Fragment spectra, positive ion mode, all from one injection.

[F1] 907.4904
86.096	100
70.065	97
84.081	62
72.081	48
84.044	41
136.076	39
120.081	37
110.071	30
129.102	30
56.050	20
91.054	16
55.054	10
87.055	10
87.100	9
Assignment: By mass alone: 110.071 C5H8N3+, 91.054 C7H7+, 87.055 C3H7N2O+, 86.096 C5H12N+, 84.081 C5H10N+, 84.044 C4H6NO+, 72.081 C4H10N+, 70.065 C4H8N+, 56.050 C3H6N+, 55.054 C4H7+. Commonly read as 110.071 (histidine immonium), 91.054 (benzyl or tropylium), 86.096 (leucine or isoleucine immonium), though other structures fit. Eluted at 337 s.

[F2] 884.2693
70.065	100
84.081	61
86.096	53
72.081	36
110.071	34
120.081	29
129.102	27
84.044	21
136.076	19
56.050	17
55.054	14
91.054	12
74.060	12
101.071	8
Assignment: By mass alone: 110.071 C5H8N3+, 101.071 C4H9N2O+, 91.054 C7H7+, 86.096 C5H12N+, 84.081 C5H10N+, 84.044 C4H6NO+, 74.060 C3H8NO+, 72.081 C4H10N+, 70.065 C4H8N+, 56.050 C3H6N+, 55.054 C4H7+. Commonly read as 110.071 (histidine immonium), 86.096 (leucine or isoleucine immonium), 84.081 (lysine or pipecolate immonium), though other structures fit. Eluted at 326 s.

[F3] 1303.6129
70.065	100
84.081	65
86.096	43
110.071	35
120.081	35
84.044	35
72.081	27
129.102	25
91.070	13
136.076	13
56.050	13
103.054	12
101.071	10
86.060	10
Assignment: By mass alone: 110.071 C5H8N3+, 103.054 C8H7+, 101.071 C4H9N2O+, 86.096 C5H12N+, 86.060 C4H8NO+, 84.081 C5H10N+, 84.044 C4H6NO+, 72.081 C4H10N+, 70.065 C4H8N+, 56.050 C3H6N+. Commonly read as 110.071 (histidine immonium), 86.096 (leucine or isoleucine immonium), 84.081 (lysine or pipecolate immonium), though other structures fit. Eluted at 324 s.

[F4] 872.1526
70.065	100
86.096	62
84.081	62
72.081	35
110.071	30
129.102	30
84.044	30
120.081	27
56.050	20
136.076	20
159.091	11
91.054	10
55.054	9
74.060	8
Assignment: By mass alone: 159.091 C10H11N2+, 110.071 C5H8N3+, 91.054 C7H7+, 86.096 C5H12N+, 84.081 C5H10N+, 84.044 C4H6NO+, 74.060 C3H8NO+, 72.081 C4H10N+, 70.065 C4H8N+, 56.050 C3H6N+, 55.054 C4H7+. Commonly read as 110.071 (histidine immonium), 86.096 (leucine or isoleucine immonium), 84.081 (lysine or pipecolate immonium), though other structures fit. Eluted at 338 s.

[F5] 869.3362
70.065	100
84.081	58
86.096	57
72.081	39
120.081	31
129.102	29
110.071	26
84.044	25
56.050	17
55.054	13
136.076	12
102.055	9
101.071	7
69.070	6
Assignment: By mass alone: 110.071 C5H8N3+, 102.055 C4H8NO2+, 101.071 C4H9N2O+, 86.096 C5H12N+, 84.081 C5H10N+, 84.044 C4H6NO+, 72.081 C4H10N+, 70.065 C4H8N+, 69.070 C5H9+, 56.050 C3H6N+, 55.054 C4H7+. Commonly read as 110.071 (histidine immonium), 86.096 (leucine or isoleucine immonium), 84.081 (lysine or pipecolate immonium), though other structures fit. Eluted at 321 s.

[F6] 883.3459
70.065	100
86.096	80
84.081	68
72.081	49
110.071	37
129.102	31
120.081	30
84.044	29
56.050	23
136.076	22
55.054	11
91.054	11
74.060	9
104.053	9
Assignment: By mass alone: 110.071 C5H8N3+, 91.054 C7H7+, 86.096 C5H12N+, 84.081 C5H10N+, 84.044 C4H6NO+, 74.060 C3H8NO+, 72.081 C4H10N+, 70.065 C4H8N+, 56.050 C3H6N+, 55.054 C4H7+. Commonly read as 110.071 (histidine immonium), 86.096 (leucine or isoleucine immonium), 84.081 (lysine or pipecolate immonium), though other structures fit. Eluted at 333 s.

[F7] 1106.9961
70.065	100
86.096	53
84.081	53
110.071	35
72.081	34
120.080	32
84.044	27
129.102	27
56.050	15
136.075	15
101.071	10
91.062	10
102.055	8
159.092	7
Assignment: By mass alone: 159.092 C10H11N2+, 110.071 C5H8N3+, 102.055 C4H8NO2+, 101.071 C4H9N2O+, 86.096 C5H12N+, 84.081 C5H10N+, 84.044 C4H6NO+, 72.081 C4H10N+, 70.065 C4H8N+, 56.050 C3H6N+. Commonly read as 110.071 (histidine immonium), 86.096 (leucine or isoleucine immonium), 84.081 (lysine or pipecolate immonium), though other structures fit. Eluted at 322 s.

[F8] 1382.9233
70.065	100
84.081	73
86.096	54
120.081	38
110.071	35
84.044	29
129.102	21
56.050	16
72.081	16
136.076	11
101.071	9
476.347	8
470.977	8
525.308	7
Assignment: By mass alone: 110.071 C5H8N3+, 101.071 C4H9N2O+, 86.096 C5H12N+, 84.081 C5H10N+, 84.044 C4H6NO+, 72.081 C4H10N+, 70.065 C4H8N+, 56.050 C3H6N+. Commonly read as 110.071 (histidine immonium), 86.096 (leucine or isoleucine immonium), 84.081 (lysine or pipecolate immonium), though other structures fit. Eluted at 321 s.

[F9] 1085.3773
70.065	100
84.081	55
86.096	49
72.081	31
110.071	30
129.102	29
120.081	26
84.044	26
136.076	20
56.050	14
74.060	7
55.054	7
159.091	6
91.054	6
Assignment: By mass alone: 159.091 C10H11N2+, 110.071 C5H8N3+, 91.054 C7H7+, 86.096 C5H12N+, 84.081 C5H10N+, 84.044 C4H6NO+, 74.060 C3H8NO+, 72.081 C4H10N+, 70.065 C4H8N+, 56.050 C3H6N+, 55.054 C4H7+. Commonly read as 110.071 (histidine immonium), 86.096 (leucine or isoleucine immonium), 84.081 (lysine or pipecolate immonium), though other structures fit. Eluted at 331 s.

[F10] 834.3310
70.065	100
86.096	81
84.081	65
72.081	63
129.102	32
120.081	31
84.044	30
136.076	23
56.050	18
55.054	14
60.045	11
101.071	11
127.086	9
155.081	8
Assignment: By mass alone: 155.081 C7H11N2O2+, 127.086 C6H11N2O+, 101.071 C4H9N2O+, 86.096 C5H12N+, 84.081 C5H10N+, 84.044 C4H6NO+, 72.081 C4H10N+, 70.065 C4H8N+, 60.045 C2H6NO+, 56.050 C3H6N+, 55.054 C4H7+. Commonly read as 84.081 (lysine or pipecolate immonium), 84.044 (glutamate or glutamine fragment), 70.065 (proline immonium), though other structures fit. Eluted at 332 s.

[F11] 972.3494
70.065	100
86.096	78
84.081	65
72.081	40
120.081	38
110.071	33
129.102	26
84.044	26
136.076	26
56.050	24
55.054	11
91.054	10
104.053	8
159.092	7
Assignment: By mass alone: 159.092 C10H11N2+, 110.071 C5H8N3+, 91.054 C7H7+, 86.096 C5H12N+, 84.081 C5H10N+, 84.044 C4H6NO+, 72.081 C4H10N+, 70.065 C4H8N+, 56.050 C3H6N+, 55.054 C4H7+. Commonly read as 110.071 (histidine immonium), 86.096 (leucine or isoleucine immonium), 84.081 (lysine or pipecolate immonium), though other structures fit. Eluted at 332 s.

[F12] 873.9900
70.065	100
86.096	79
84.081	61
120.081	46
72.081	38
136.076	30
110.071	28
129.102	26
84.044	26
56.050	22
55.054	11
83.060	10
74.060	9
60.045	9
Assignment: By mass alone: 110.071 C5H8N3+, 86.096 C5H12N+, 84.081 C5H10N+, 84.044 C4H6NO+, 83.060 C4H7N2+, 74.060 C3H8NO+, 72.081 C4H10N+, 70.065 C4H8N+, 60.045 C2H6NO+, 56.050 C3H6N+, 55.054 C4H7+. Commonly read as 110.071 (histidine immonium), 86.096 (leucine or isoleucine immonium), 84.081 (lysine or pipecolate immonium), though other structures fit. Eluted at 334 s.

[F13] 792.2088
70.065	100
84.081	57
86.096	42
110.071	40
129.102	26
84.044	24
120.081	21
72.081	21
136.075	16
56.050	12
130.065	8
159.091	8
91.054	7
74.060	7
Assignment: By mass alone: 159.091 C10H11N2+, 130.065 C9H8N+, 110.071 C5H8N3+, 91.054 C7H7+, 86.096 C5H12N+, 84.081 C5H10N+, 84.044 C4H6NO+, 74.060 C3H8NO+, 72.081 C4H10N+, 70.065 C4H8N+, 56.050 C3H6N+. Commonly read as 110.071 (histidine immonium), 86.096 (leucine or isoleucine immonium), 84.081 (lysine or pipecolate immonium), though other structures fit. Eluted at 325 s.

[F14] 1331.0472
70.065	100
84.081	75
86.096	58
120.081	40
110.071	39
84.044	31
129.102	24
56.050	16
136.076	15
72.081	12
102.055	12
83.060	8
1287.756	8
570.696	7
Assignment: By mass alone: 110.071 C5H8N3+, 102.055 C4H8NO2+, 86.096 C5H12N+, 84.081 C5H10N+, 84.044 C4H6NO+, 83.060 C4H7N2+, 72.081 C4H10N+, 70.065 C4H8N+, 56.050 C3H6N+. Commonly read as 110.071 (histidine immonium), 86.096 (leucine or isoleucine immonium), 84.081 (lysine or pipecolate immonium), though other structures fit. Eluted at 323 s.

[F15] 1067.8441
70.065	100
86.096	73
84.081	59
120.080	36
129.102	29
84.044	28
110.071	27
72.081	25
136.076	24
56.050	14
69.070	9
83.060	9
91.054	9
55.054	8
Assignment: By mass alone: 110.071 C5H8N3+, 91.054 C7H7+, 86.096 C5H12N+, 84.081 C5H10N+, 84.044 C4H6NO+, 83.060 C4H7N2+, 72.081 C4H10N+, 70.065 C4H8N+, 69.070 C5H9+, 56.050 C3H6N+, 55.054 C4H7+. Commonly read as 110.071 (histidine immonium), 86.096 (leucine or isoleucine immonium), 84.081 (lysine or pipecolate immonium), though other structures fit. Eluted at 320 s.

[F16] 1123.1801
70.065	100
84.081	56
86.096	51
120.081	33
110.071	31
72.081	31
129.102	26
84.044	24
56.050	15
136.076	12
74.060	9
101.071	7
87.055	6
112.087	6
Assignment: By mass alone: 112.087 C5H10N3+, 110.071 C5H8N3+, 101.071 C4H9N2O+, 87.055 C3H7N2O+, 86.096 C5H12N+, 84.081 C5H10N+, 84.044 C4H6NO+, 74.060 C3H8NO+, 72.081 C4H10N+, 70.065 C4H8N+, 56.050 C3H6N+. Commonly read as 110.071 (histidine immonium), 86.096 (leucine or isoleucine immonium), 84.081 (lysine or pipecolate immonium), though other structures fit. Eluted at 322 s.

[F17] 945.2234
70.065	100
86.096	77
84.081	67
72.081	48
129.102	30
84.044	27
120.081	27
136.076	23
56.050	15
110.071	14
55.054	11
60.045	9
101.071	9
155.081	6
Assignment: By mass alone: 155.081 C7H11N2O2+, 110.071 C5H8N3+, 101.071 C4H9N2O+, 86.096 C5H12N+, 84.081 C5H10N+, 84.044 C4H6NO+, 72.081 C4H10N+, 70.065 C4H8N+, 60.045 C2H6NO+, 56.050 C3H6N+, 55.054 C4H7+. Commonly read as 86.096 (leucine or isoleucine immonium), 84.081 (lysine or pipecolate immonium), 84.044 (glutamate or glutamine fragment), though other structures fit. Eluted at 334 s.

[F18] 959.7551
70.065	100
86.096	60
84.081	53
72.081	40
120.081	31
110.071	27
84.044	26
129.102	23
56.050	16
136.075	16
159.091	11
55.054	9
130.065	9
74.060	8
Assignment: By mass alone: 159.091 C10H11N2+, 130.065 C9H8N+, 110.071 C5H8N3+, 86.096 C5H12N+, 84.081 C5H10N+, 84.044 C4H6NO+, 74.060 C3H8NO+, 72.081 C4H10N+, 70.065 C4H8N+, 56.050 C3H6N+, 55.054 C4H7+. Commonly read as 110.071 (histidine immonium), 86.096 (leucine or isoleucine immonium), 84.081 (lysine or pipecolate immonium), though other structures fit. Eluted at 324 s.

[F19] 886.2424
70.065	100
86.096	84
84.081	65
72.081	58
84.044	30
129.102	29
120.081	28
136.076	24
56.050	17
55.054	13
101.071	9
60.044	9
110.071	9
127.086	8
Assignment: By mass alone: 127.086 C6H11N2O+, 110.071 C5H8N3+, 101.071 C4H9N2O+, 86.096 C5H12N+, 84.081 C5H10N+, 84.044 C4H6NO+, 72.081 C4H10N+, 70.065 C4H8N+, 60.044 C2H6NO+, 56.050 C3H6N+, 55.054 C4H7+. Commonly read as 86.096 (leucine or isoleucine immonium), 84.081 (lysine or pipecolate immonium), 84.044 (glutamate or glutamine fragment), though other structures fit. Eluted at 335 s.

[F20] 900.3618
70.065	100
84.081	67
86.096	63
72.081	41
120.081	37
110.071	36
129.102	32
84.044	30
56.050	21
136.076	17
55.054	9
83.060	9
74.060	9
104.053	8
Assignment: By mass alone: 110.071 C5H8N3+, 86.096 C5H12N+, 84.081 C5H10N+, 84.044 C4H6NO+, 83.060 C4H7N2+, 74.060 C3H8NO+, 72.081 C4H10N+, 70.065 C4H8N+, 56.050 C3H6N+, 55.054 C4H7+. Commonly read as 110.071 (histidine immonium), 86.096 (leucine or isoleucine immonium), 84.081 (lysine or pipecolate immonium), though other structures fit. Eluted at 320 s.

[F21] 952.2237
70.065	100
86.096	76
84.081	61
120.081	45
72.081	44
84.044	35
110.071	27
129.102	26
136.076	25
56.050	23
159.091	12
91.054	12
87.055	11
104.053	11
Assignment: By mass alone: 159.091 C10H11N2+, 110.071 C5H8N3+, 91.054 C7H7+, 87.055 C3H7N2O+, 86.096 C5H12N+, 84.081 C5H10N+, 84.044 C4H6NO+, 72.081 C4H10N+, 70.065 C4H8N+, 56.050 C3H6N+. Commonly read as 110.071 (histidine immonium), 86.096 (leucine or isoleucine immonium), 84.081 (lysine or pipecolate immonium), though other structures fit. Eluted at 327 s.

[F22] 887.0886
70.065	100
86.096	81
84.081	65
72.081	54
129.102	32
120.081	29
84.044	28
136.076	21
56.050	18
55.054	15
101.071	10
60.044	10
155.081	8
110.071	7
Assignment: By mass alone: 155.081 C7H11N2O2+, 110.071 C5H8N3+, 101.071 C4H9N2O+, 86.096 C5H12N+, 84.081 C5H10N+, 84.044 C4H6NO+, 72.081 C4H10N+, 70.065 C4H8N+, 60.044 C2H6NO+, 56.050 C3H6N+, 55.054 C4H7+. Commonly read as 86.096 (leucine or isoleucine immonium), 84.081 (lysine or pipecolate immonium), 84.044 (glutamate or glutamine fragment), though other structures fit. Eluted at 333 s.

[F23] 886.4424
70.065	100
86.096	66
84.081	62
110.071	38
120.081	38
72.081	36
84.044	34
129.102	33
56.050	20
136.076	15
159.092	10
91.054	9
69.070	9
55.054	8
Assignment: By mass alone: 159.092 C10H11N2+, 110.071 C5H8N3+, 91.054 C7H7+, 86.096 C5H12N+, 84.081 C5H10N+, 84.044 C4H6NO+, 72.081 C4H10N+, 70.065 C4H8N+, 69.070 C5H9+, 56.050 C3H6N+, 55.054 C4H7+. Commonly read as 110.071 (histidine immonium), 86.096 (leucine or isoleucine immonium), 84.081 (lysine or pipecolate immonium), though other structures fit. Eluted at 321 s.

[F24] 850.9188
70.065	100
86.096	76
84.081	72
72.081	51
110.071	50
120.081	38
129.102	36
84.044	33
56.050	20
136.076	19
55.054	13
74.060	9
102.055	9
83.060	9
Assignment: By mass alone: 110.071 C5H8N3+, 102.055 C4H8NO2+, 86.096 C5H12N+, 84.081 C5H10N+, 84.044 C4H6NO+, 83.060 C4H7N2+, 74.060 C3H8NO+, 72.081 C4H10N+, 70.065 C4H8N+, 56.050 C3H6N+, 55.054 C4H7+. Commonly read as 110.071 (histidine immonium), 86.096 (leucine or isoleucine immonium), 84.081 (lysine or pipecolate immonium), though other structures fit. Eluted at 324 s.

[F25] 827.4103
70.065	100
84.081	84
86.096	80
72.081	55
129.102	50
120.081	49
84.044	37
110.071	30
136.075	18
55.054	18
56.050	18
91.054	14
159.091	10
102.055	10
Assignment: By mass alone: 159.091 C10H11N2+, 110.071 C5H8N3+, 102.055 C4H8NO2+, 91.054 C7H7+, 86.096 C5H12N+, 84.081 C5H10N+, 84.044 C4H6NO+, 72.081 C4H10N+, 70.065 C4H8N+, 56.050 C3H6N+, 55.054 C4H7+. Commonly read as 110.071 (histidine immonium), 86.096 (leucine or isoleucine immonium), 84.081 (lysine or pipecolate immonium), though other structures fit. Eluted at 323 s.

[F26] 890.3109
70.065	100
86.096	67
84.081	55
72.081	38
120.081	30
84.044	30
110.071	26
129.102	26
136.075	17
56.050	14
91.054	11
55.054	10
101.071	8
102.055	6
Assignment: By mass alone: 110.071 C5H8N3+, 102.055 C4H8NO2+, 101.071 C4H9N2O+, 91.054 C7H7+, 86.096 C5H12N+, 84.081 C5H10N+, 84.044 C4H6NO+, 72.081 C4H10N+, 70.065 C4H8N+, 56.050 C3H6N+, 55.054 C4H7+. Commonly read as 110.071 (histidine immonium), 86.096 (leucine or isoleucine immonium), 84.081 (lysine or pipecolate immonium), though other structures fit. Eluted at 336 s.

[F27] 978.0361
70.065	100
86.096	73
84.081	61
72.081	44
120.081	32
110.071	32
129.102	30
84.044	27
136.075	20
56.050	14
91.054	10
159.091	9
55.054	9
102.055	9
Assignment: By mass alone: 159.091 C10H11N2+, 110.071 C5H8N3+, 102.055 C4H8NO2+, 91.054 C7H7+, 86.096 C5H12N+, 84.081 C5H10N+, 84.044 C4H6NO+, 72.081 C4H10N+, 70.065 C4H8N+, 56.050 C3H6N+, 55.054 C4H7+. Commonly read as 110.071 (histidine immonium), 86.096 (leucine or isoleucine immonium), 84.081 (lysine or pipecolate immonium), though other structures fit. Eluted at 319 s.

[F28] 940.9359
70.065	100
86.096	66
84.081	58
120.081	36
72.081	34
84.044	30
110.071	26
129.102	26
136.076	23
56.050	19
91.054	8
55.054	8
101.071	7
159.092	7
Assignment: By mass alone: 159.092 C10H11N2+, 110.071 C5H8N3+, 101.071 C4H9N2O+, 91.054 C7H7+, 86.096 C5H12N+, 84.081 C5H10N+, 84.044 C4H6NO+, 72.081 C4H10N+, 70.065 C4H8N+, 56.050 C3H6N+, 55.054 C4H7+. Commonly read as 110.071 (histidine immonium), 86.096 (leucine or isoleucine immonium), 84.081 (lysine or pipecolate immonium), though other structures fit. Eluted at 333 s.

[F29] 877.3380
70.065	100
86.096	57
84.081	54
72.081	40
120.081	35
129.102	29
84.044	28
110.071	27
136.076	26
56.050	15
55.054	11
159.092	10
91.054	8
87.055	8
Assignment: By mass alone: 159.092 C10H11N2+, 110.071 C5H8N3+, 91.054 C7H7+, 87.055 C3H7N2O+, 86.096 C5H12N+, 84.081 C5H10N+, 84.044 C4H6NO+, 72.081 C4H10N+, 70.065 C4H8N+, 56.050 C3H6N+, 55.054 C4H7+. Commonly read as 110.071 (histidine immonium), 86.096 (leucine or isoleucine immonium), 84.081 (lysine or pipecolate immonium), though other structures fit. Eluted at 326 s.

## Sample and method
Species: Mus musculus
Acquired on: Q Exactive
Preparation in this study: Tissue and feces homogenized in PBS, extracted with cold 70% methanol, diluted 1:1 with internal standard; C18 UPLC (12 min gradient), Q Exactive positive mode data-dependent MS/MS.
Extract: 70% methanol
Material: liver
Dataset: BAAT knockout mouse metabolome
